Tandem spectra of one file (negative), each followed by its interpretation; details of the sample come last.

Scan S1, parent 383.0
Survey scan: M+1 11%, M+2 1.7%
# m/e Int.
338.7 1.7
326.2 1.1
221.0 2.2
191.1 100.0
Composition C12H15O14-; not identified further. Another ion of the same compound would help confirm this. tR 9.0 min. CE 35.

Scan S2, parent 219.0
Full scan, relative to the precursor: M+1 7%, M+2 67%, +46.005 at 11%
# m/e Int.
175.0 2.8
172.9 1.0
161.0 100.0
Best ion formula, uncertain: C8H5Cl2O3-. tR 9.2 min. CE 35.

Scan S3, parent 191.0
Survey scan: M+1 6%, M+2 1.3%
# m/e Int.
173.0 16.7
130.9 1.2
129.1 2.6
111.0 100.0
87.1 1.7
Best ion formula, uncertain: C6H7O7-. A better scan would help confirm this. (p = 0.88). tR 9.0 min. CE 35.
Possible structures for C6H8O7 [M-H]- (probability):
Citric acid, O=C(O)CC(O)(CC(=O)O)C(=O)O: 0.26
Glucaro-1,4-lactone, O=C1OC(C(O)C(=O)O)C(O)C1O: 0.05
something else: 0.69

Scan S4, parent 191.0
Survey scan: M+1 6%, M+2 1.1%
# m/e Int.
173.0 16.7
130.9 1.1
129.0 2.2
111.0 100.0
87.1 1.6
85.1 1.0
Likely inorganic or metal-containing ion. A better scan would help confirm this. (p = 0.78). tR 9.2 min. CE 35.

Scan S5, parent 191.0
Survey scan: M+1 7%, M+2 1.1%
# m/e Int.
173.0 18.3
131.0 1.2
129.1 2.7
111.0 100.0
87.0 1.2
Likely inorganic or metal-containing ion. A better scan would help confirm this. (p = 0.78). tR 9.1 min. CE 35.

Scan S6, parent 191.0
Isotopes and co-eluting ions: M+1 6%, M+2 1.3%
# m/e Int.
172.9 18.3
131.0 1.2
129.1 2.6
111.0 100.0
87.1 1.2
Best ion formula, uncertain: C6H7O7-. A better scan would help confirm this. tR 9.1 min. CE 35.

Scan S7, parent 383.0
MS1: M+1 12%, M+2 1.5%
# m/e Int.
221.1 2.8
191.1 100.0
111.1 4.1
Composition C12H15O14-; not identified further. Another ion of the same compound would help confirm this. tR 8.9 min. CE 35.

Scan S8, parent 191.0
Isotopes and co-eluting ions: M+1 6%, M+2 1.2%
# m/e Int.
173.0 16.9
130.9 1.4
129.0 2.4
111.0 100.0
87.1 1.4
Best ion formula, uncertain: C6H7O7-. A better scan would help confirm this. tR 8.9 min. CE 35.

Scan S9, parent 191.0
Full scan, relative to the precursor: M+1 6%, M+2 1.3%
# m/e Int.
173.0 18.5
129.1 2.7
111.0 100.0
Best ion formula, uncertain: C6H7O7-. A better scan would help confirm this. tR 8.9 min. CE 35.

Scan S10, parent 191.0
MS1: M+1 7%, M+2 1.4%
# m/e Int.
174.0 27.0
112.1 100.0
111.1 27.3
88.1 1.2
Best ion formula, uncertain: C6H7O7-. A better scan would help confirm this. tR 9.0 min. CE 35.

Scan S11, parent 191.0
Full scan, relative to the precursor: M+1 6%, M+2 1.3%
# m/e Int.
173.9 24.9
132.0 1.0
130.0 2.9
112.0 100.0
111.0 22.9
Best ion formula, uncertain: C6H7O7-. A better scan would help confirm this. (p = 0.90). tR 9.0 min. CE 35.
Possible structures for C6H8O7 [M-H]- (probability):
Citric acid, O=C(O)CC(O)(CC(=O)O)C(=O)O: 0.26
Glucaro-1,4-lactone, O=C1OC(C(O)C(=O)O)C(O)C1O: 0.07
Isocitric acid, O=C(O)CC(C(=O)O)C(O)C(=O)O: 0.03
something else: 0.64

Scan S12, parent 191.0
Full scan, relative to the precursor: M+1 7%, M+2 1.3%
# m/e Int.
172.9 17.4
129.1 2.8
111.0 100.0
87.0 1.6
Best ion formula, uncertain: C6H7O7-. A better scan would help confirm this. tR 9.1 min. CE 35.

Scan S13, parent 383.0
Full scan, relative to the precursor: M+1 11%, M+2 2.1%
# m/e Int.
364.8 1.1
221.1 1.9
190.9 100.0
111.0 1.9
Composition C12H15O14-; not identified further. Another ion of the same compound would help confirm this. tR 8.9 min. CE 35.

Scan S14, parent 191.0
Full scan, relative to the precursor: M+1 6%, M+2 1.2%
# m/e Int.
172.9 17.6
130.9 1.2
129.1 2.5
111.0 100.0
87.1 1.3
C6H7O7-; most likely C6H8O7 as [M-H]-. No structure assigned. (p = 0.73). tR 8.9 min. CE 35.
Possible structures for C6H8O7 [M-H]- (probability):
Citric acid, O=C(O)CC(O)(CC(=O)O)C(=O)O: 0.32
Glucaro-1,4-lactone, O=C1OC(C(O)C(=O)O)C(O)C1O: 0.05
something else: 0.63

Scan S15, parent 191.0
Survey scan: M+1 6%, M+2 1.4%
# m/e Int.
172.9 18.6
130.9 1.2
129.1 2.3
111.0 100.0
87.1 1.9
Best ion formula, uncertain: C6H7O7-. tR 9.1 min. CE 35.

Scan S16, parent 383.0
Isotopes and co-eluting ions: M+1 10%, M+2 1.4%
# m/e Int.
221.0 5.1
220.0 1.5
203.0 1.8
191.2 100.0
Composition C12H15O14-; not identified further. Another ion of the same compound would help confirm this. tR 8.9 min. CE 35.

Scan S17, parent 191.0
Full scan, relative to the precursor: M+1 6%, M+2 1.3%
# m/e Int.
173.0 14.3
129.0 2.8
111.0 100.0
Best ion formula, uncertain: C6H7O7-. tR 9.2 min. CE 35.

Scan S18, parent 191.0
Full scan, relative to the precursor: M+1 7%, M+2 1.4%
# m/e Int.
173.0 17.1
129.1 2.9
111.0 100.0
Tentatively Citric acid, O=C(O)CC(O)(CC(=O)O)C(=O)O or a related isomer (C6H8O7, [M-H]-). (p = 0.64). tR 8.9 min. CE 35.
Possible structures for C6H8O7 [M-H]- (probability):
Citric acid, O=C(O)CC(O)(CC(=O)O)C(=O)O: 0.32
Glucaro-1,4-lactone, O=C1OC(C(O)C(=O)O)C(O)C1O: 0.05
something else: 0.63

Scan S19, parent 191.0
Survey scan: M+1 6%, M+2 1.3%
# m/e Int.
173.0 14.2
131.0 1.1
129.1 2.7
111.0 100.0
Best ion formula, uncertain: C6H7O7-. tR 9.0 min. CE 35.

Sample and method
Listed for the study as a whole: Jatropha curcas, blank sample
Instrument: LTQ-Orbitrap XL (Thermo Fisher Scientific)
This injection: isolate: KDRI2022_SE15_JC0002; dev stage: stage 2; organism: Jatropha curcas; tissue: fruit
Project: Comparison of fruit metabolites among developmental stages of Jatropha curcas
